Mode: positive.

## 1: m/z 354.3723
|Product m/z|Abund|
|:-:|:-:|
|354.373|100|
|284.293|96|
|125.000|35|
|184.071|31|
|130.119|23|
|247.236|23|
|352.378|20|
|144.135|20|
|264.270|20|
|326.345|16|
No formula scored well. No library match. RT 9.5 min.

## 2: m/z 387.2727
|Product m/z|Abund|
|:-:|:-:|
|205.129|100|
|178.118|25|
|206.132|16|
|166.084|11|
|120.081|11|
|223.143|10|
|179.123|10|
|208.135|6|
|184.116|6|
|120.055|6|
The ion is C20H36N4NaO2+. This scan alone may not settle the call. RT 3.3 min.

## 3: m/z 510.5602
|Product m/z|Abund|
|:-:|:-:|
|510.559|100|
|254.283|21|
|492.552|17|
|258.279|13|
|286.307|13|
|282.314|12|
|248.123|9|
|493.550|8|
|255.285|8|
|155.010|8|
Ion formula probably C34H72NO+. RT 8.2 min.

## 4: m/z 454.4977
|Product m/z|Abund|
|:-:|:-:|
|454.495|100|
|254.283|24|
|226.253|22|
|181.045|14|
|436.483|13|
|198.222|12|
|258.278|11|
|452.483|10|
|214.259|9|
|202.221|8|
Ion formula probably C30H64NO+. RT 8.7 min.

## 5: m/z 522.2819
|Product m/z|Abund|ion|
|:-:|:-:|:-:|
|337.275|100|C21H37O3+ (loss of C3H8NO6P)|
|338.277|43||
|173.018|21||
|149.132|19|C11H17+|
|263.241|17||
|133.099|15||
|98.984|14|H4O4P+|
|121.100|12||
|155.011|12|C3H8O5P+|
|380.236|12|C21H35NO3P+ (loss of C3H10O6)|
Tentatively the lipid LPS 18:2 (C24H44NO9P, [M+H]+). (p = 0.63). RT 5.8 min.

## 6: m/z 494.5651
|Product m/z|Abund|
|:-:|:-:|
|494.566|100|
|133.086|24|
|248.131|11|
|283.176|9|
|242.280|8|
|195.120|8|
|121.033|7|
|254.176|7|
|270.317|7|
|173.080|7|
Ion formula probably C34H72N+. RT 7.5 min.

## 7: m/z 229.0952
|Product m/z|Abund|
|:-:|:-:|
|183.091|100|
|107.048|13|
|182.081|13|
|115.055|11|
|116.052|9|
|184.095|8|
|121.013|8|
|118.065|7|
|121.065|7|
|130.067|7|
By mass alone: 121.065 C8H9O+, 118.065 C8H8N+, 115.055 C9H7+. No formula scored well. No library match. RT 2.8 min.

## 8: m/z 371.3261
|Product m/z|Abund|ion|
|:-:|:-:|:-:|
|268.263|100|C17H34NO+ (loss of C4H9NO2)|
|269.265|25||
|107.089|21||
|119.085|14|C9H11+|
|101.061|11||
|180.822|11||
|189.033|10||
|115.059|10||
|230.139|10||
|277.096|10||
Ion formula probably C21H43N2O3+. (p = 0.58). RT 5.7 min.

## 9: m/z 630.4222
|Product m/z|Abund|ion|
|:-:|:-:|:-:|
|269.101|100|C13H17O6+|
|251.091|90|C13H15O5+|
|325.161|30||
|270.104|27||
|205.086|26|C12H13O3+|
|252.095|25||
|284.147|22||
|271.111|21|C20H15O+|
|233.079|19||
|187.073|16||
Ion formula probably C33H60NO10+. (p = 0.62). RT 8.6 min.

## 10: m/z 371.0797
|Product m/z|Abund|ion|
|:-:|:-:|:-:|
|241.036|100|C10H10ClN2O3+ (loss of C9H6O)|
|223.029|93||
|205.016|54|C10H6ClN2O+ (loss of C9H10O3)|
|259.047|31||
|267.141|19||
|242.036|18|C14H9ClNO+ (loss of C5H7NO3)|
|112.064|15||
|151.003|14||
|99.045|12|C5H7O2+|
|242.063|11||
Ion formula probably C19H16ClN2O4+. (p = 0.58). RT 2.9 min.

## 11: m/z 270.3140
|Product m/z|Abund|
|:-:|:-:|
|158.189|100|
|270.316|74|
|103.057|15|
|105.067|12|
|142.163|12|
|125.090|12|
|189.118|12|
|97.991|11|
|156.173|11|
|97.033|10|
Ion formula probably C18H40N+. This scan alone may not settle the call. RT 5.9 min.

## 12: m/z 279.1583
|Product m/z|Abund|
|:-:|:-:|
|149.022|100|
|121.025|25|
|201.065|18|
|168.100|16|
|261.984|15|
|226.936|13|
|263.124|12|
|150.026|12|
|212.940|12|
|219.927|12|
The ion is C16H23O4+. Some main peaks are unassigned, so the spectrum may be mixed. RT 13.9 min.

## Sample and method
Study organism: Pseudomonas aeruginosa group
MS platform: maXis
This injection: setting: pH 6.5; material: sputum culture in artificial CF medium
Data set: WinCF pH Experiments
Repository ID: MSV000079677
